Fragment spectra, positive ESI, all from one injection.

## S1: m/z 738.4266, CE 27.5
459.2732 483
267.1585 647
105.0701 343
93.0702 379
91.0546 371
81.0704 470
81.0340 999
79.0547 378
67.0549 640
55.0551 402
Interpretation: C35H64NO15+; most likely C35H60O15 as [M+NH4]+. No structure assigned.
Assigned peaks: 55.0551 C4H7+; 67.0549 C5H7+; 79.0547 C6H7+; 81.0340 C5H5O+; 81.0704 C6H9+; 91.0546 C7H7+; 93.0702 C7H9+; 105.0701 C8H9+; 267.1585 C15H23O4+

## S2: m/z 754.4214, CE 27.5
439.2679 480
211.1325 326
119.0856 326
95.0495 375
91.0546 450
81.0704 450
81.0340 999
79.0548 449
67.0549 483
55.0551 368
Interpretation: Tentative formulas, best first: C35H64NO16+ 0.62. Top candidate: [M+NH4]+ of C35H60O16. Under C35H64NO16+: assigned ions: 439.2679 C24H39O7+, 211.1325 C12H19O3+, 119.0856 C9H11+, 95.0495 C6H7O+, 91.0546 C7H7+, 81.0704 C6H9+, 81.0340 C5H5O+, 79.0548 C6H7+, 67.0549 C5H7+, 55.0551 C4H7+. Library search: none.

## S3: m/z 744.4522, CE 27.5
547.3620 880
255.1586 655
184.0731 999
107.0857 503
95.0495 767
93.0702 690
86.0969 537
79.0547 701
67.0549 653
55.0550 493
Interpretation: Low-mass fragments fit 107.0857 C8H11+, 95.0495 C6H7O+, 93.0702 C7H9+, 86.0969 C5H12N+, 79.0547 C6H7+, 67.0549 C5H7+, 55.0550 C4H7+. No confident formula. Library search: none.

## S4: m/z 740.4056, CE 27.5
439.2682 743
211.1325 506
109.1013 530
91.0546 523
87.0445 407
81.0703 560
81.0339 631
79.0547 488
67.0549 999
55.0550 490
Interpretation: Tentative formulas, best first: C34H62NO16+ 0.72. Top candidate: [M+NH4]+ of C34H58O16. Under C34H62NO16+: peaks explained: 439.2682 C24H39O7+, 211.1325 C12H19O3+, 109.1013 C8H13+, 91.0546 C7H7+, 87.0445 C4H7O2+, 81.0703 C6H9+, 81.0339 C5H5O+, 79.0547 C6H7+, 67.0549 C5H7+, 55.0550 C4H7+. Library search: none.

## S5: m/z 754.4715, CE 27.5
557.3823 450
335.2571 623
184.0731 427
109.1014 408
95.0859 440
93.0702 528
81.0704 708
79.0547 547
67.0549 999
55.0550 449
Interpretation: Low-mass fragments fit 109.1014 C8H13+, 95.0859 C7H11+, 93.0702 C7H9+, 81.0704 C6H9+, 79.0547 C6H7+, 67.0549 C5H7+. Tentative formulas, best first: C40H68NO12+ 0.18. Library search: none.

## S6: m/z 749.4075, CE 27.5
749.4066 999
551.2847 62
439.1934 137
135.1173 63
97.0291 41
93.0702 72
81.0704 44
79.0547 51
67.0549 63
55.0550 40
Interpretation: Best ion formula, uncertain: C38H62NaO13+.
Assigned peaks: 55.0550 C4H7+; 67.0549 C5H7+; 79.0547 C6H7+; 81.0704 C6H9+; 93.0702 C7H9+; 97.0291 C5H5O2+; 135.1173 C10H15+; 439.1934 C20H32NaO9+; 749.4066 precursor

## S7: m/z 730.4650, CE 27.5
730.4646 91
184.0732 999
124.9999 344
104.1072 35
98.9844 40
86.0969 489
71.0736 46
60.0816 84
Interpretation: Probably PC 30:4;O2, C38H69NO10P, as [M]+.
Assigned peaks: 60.0816 C3H10N+; 86.0969 C5H12N+; 98.9844 H4O4P+; 124.9999 C2H6O4P+; 184.0732 C5H15NO4P+; 730.4646 precursor

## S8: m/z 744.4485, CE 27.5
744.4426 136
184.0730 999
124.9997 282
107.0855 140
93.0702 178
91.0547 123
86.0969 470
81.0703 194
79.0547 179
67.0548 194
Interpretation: Low-mass fragments fit 107.0855 C8H11+, 93.0702 C7H9+, 91.0547 C7H7+, 86.0969 C5H12N+, 81.0703 C6H9+, 79.0547 C6H7+, 67.0548 C5H7+. No confident formula. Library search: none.

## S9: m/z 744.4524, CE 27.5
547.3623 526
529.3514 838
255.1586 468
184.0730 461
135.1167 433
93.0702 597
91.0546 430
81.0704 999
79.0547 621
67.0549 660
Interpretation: Tentative formulas, best first: C38H66NO13+ 0.53. Under C38H66NO13+: main product ions: 547.3623 C32H51O7+, 255.1586 C14H23O4+, 135.1167 C10H15+, 93.0702 C7H9+, 91.0546 C7H7+, 81.0704 C6H9+, 79.0547 C6H7+, 67.0549 C5H7+. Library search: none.

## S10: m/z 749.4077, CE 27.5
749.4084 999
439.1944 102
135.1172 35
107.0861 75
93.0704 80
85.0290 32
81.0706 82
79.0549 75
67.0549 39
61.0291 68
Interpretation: Best ion formula, uncertain: C38H62NaO13+.
Assigned peaks: 61.0291 C2H5O2+; 67.0549 C5H7+; 79.0549 C6H7+; 81.0706 C6H9+; 85.0290 C4H5O2+; 93.0704 C7H9+; 107.0861 C8H11+; 135.1172 C10H15+; 439.1944 C20H32NaO9+; 749.4084 precursor

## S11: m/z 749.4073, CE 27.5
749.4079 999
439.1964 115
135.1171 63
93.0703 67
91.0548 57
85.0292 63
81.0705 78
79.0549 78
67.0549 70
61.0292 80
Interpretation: Best ion formula, uncertain: C38H62NaO13+.
Assigned peaks: 61.0292 C2H5O2+; 67.0549 C5H7+; 79.0549 C6H7+; 81.0705 C6H9+; 85.0292 C4H5O2+; 91.0548 C7H7+; 93.0703 C7H9+; 135.1171 C10H15+; 439.1964 C22H31O9+; 749.4079 precursor

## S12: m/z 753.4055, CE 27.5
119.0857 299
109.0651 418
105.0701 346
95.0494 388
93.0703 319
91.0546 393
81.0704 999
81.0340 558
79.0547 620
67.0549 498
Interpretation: Best ion formula, uncertain: C39H61O14+.
Assigned peaks: 67.0549 C5H7+; 79.0547 C6H7+; 81.0340 C5H5O+; 81.0704 C6H9+; 91.0546 C7H7+; 93.0703 C7H9+; 95.0494 C6H7O+; 105.0701 C8H9+; 109.0651 C7H9O+; 119.0857 C9H11+

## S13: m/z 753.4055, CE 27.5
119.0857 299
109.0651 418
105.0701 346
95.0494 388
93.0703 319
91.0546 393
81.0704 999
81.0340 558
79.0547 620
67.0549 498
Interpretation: Best ion formula, uncertain: C39H61O14+.
Assigned peaks: 67.0549 C5H7+; 79.0547 C6H7+; 81.0340 C5H5O+; 81.0704 C6H9+; 91.0546 C7H7+; 93.0703 C7H9+; 95.0494 C6H7O+; 105.0701 C8H9+; 109.0651 C7H9O+; 119.0857 C9H11+

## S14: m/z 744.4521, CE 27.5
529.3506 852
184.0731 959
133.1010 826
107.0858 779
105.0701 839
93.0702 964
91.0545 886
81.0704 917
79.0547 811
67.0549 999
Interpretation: Low-mass fragments fit 133.1010 C10H13+, 107.0858 C8H11+, 105.0701 C8H9+, 93.0702 C7H9+, 91.0545 C7H7+, 81.0704 C6H9+, 79.0547 C6H7+, 67.0549 C5H7+. Commonly read as 91.0545 (benzyl or tropylium), though other structures fit. No confident formula. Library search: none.

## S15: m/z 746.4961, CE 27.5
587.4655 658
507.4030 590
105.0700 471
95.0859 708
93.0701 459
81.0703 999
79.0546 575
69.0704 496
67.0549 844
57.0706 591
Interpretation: C39H73NO10P+; most likely C39H72NO10P as [M+H]+. No structure assigned.
Assigned peaks: 57.0706 C4H9+; 67.0549 C5H7+; 69.0704 C5H9+; 79.0546 C6H7+; 81.0703 C6H9+; 93.0701 C7H9+; 95.0859 C7H11+; 105.0700 C8H9+; 507.4030 C31H55O5+; 587.4655 C37H63O5+

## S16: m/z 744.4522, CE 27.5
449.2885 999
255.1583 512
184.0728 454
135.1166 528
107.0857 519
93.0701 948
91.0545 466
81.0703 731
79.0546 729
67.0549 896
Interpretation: Tentative formulas, best first: C38H66NO13+ 0.65. Under C38H66NO13+: fragment formulas: 449.2885 C26H41O6+, 255.1583 C14H23O4+, 135.1166 C10H15+, 107.0857 C8H11+, 93.0701 C7H9+, 91.0545 C7H7+, 81.0703 C6H9+, 79.0546 C6H7+, 67.0549 C5H7+. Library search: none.

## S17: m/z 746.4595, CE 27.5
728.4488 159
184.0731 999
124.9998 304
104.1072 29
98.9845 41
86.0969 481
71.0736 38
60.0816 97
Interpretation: Tentatively the lipid PC 30:4;O3 (C38H68NO11P, [M+H]+).
Assigned peaks: 60.0816 C3H10N+; 86.0969 C5H12N+; 98.9845 H4O4P+; 124.9998 C2H6O4P+; 184.0731 C5H15NO4P+; 728.4488 C38H67NO10P+ (loss of H2O)

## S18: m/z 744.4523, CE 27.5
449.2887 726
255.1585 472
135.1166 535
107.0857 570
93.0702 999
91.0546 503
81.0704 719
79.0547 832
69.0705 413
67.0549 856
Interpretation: Best ion formula, uncertain: C38H66NO13+.
Assigned peaks: 67.0549 C5H7+; 69.0705 C5H9+; 79.0547 C6H7+; 81.0704 C6H9+; 91.0546 C7H7+; 93.0702 C7H9+; 107.0857 C8H11+; 135.1166 C10H15+; 255.1585 C14H23O4+; 449.2887 C26H41O6+

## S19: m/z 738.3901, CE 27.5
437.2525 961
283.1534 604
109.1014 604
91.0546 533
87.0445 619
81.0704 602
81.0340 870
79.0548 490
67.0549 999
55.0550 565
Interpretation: Tentative formulas, best first: C34H60NO16+ 0.59. Top candidate: [M+NH4]+ of C34H56O16. Under C34H60NO16+: main product ions: 437.2525 C24H37O7+, 283.1534 C15H23O5+, 109.1014 C8H13+, 91.0546 C7H7+, 87.0445 C4H7O2+, 81.0704 C6H9+, 81.0340 C5H5O+, 79.0548 C6H7+, 67.0549 C5H7+, 55.0550 C4H7+. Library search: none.

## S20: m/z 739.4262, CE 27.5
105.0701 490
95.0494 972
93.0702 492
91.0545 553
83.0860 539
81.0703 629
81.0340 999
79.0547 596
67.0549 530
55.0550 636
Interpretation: Best ion formula, uncertain: C39H63O13+.
Assigned peaks: 55.0550 C4H7+; 67.0549 C5H7+; 79.0547 C6H7+; 81.0340 C5H5O+; 81.0703 C6H9+; 83.0860 C6H11+; 91.0545 C7H7+; 93.0702 C7H9+; 95.0494 C6H7O+; 105.0701 C8H9+

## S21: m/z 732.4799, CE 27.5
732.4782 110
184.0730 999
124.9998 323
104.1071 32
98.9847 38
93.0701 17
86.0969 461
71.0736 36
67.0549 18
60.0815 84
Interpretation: Tentative formulas, best first: C38H71NO10P+ 0.75. Top candidate: [M+H]+ of C38H70NO10P. Under C38H71NO10P+: fragment formulas: 184.0730 C5H15NO4P+, 124.9998 C2H6O4P+, 86.0969 C5H12N+, 60.0815 C3H10N+. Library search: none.

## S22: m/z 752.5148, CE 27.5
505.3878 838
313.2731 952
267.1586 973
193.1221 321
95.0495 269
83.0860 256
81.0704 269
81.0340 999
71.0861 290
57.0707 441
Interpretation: Tentative formulas, best first: C38H74NO13+ 0.56. Under C38H74NO13+: main product ions: 313.2731 C19H37O3+, 267.1586 C15H23O4+, 193.1221 C12H17O2+, 95.0495 C6H7O+, 83.0860 C6H11+, 81.0704 C6H9+, 81.0340 C5H5O+, 71.0861 C5H11+, 57.0707 C4H9+. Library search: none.

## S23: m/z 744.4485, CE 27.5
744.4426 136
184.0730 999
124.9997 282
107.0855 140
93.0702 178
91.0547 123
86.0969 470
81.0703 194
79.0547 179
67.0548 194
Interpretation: Low-mass fragments fit 107.0855 C8H11+, 93.0702 C7H9+, 91.0547 C7H7+, 86.0969 C5H12N+, 81.0703 C6H9+, 79.0547 C6H7+, 67.0548 C5H7+. No confident formula. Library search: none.

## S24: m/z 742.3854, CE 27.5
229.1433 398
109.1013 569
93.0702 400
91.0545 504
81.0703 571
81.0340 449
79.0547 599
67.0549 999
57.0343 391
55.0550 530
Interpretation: Low-mass fragments fit 109.1013 C8H13+, 93.0702 C7H9+, 91.0545 C7H7+, 81.0703 C6H9+, 81.0340 C5H5O+, 79.0547 C6H7+, 67.0549 C5H7+. Commonly read as 91.0545 (benzyl or tropylium), though other structures fit. Tentative formulas, best first: C33H60NO17+ 0.45. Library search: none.

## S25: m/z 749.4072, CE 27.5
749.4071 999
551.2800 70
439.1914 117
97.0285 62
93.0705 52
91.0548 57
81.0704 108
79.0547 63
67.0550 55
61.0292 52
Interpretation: Best ion formula, uncertain: C38H62NaO13+.
Assigned peaks: 61.0292 C2H5O2+; 67.0550 C5H7+; 79.0547 C6H7+; 81.0704 C6H9+; 91.0548 C7H7+; 93.0705 C7H9+; 97.0285 C5H5O2+; 749.4071 precursor

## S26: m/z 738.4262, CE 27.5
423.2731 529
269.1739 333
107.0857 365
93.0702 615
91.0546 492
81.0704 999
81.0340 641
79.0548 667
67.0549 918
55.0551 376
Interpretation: C35H64NO15+; most likely C35H60O15 as [M+NH4]+. No structure assigned.
Assigned peaks: 55.0551 C4H7+; 67.0549 C5H7+; 79.0548 C6H7+; 81.0340 C5H5O+; 81.0704 C6H9+; 91.0546 C7H7+; 93.0702 C7H9+; 107.0857 C8H11+; 269.1739 C15H25O4+; 423.2731 C24H39O6+

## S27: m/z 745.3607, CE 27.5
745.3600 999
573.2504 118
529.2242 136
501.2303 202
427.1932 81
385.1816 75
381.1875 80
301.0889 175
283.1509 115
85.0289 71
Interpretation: Best ion formula, uncertain: C34H58NaO16+.
Assigned peaks: 85.0289 C4H5O2+; 283.1509 C13H24NaO5+; 301.0889 C11H18NaO8+; 381.1875 C18H30NaO7+; 385.1816 C26H25O3+; 427.1932 C19H32NaO9+; 501.2303 C22H38NaO11+; 529.2242 C23H38NaO12+; 573.2504 C25H42NaO13+; 745.3600 precursor

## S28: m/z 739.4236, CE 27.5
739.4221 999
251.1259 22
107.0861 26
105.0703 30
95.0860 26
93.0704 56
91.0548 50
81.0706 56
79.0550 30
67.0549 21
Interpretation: Low-mass fragments fit 107.0861 C8H11+, 105.0703 C8H9+, 95.0860 C7H11+, 93.0704 C7H9+, 91.0548 C7H7+, 81.0706 C6H9+, 79.0550 C6H7+, 67.0549 C5H7+. Commonly read as 91.0548 (benzyl or tropylium), though other structures fit. No confident formula. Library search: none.

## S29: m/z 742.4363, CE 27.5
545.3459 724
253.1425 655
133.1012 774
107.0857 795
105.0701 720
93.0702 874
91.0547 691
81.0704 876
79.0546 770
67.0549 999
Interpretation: Tentative formulas, best first: C38H64NO13+ 0.55. Under C38H64NO13+: main product ions: 545.3459 C32H49O7+, 253.1425 C14H21O4+, 133.1012 C10H13+, 107.0857 C8H11+, 105.0701 C8H9+, 93.0702 C7H9+, 91.0547 C7H7+, 81.0704 C6H9+, 79.0546 C6H7+, 67.0549 C5H7+. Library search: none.

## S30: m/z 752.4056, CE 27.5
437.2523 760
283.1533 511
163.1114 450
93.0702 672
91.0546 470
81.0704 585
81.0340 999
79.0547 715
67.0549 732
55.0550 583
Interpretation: Tentative formulas, best first: C35H62NO16+ 0.67. Top candidate: [M+NH4]+ of C35H58O16. Under C35H62NO16+: main product ions: 437.2523 C24H37O7+, 283.1533 C15H23O5+, 163.1114 C11H15O+, 93.0702 C7H9+, 91.0546 C7H7+, 81.0704 C6H9+, 81.0340 C5H5O+, 79.0547 C6H7+, 67.0549 C5H7+, 55.0550 C4H7+. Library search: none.

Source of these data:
Species named by the depositors: Cercis glabra
MS platform: Q Exactive
Project: Reference metabolome of Cercis glabra, several tissues, redundant spectra removed
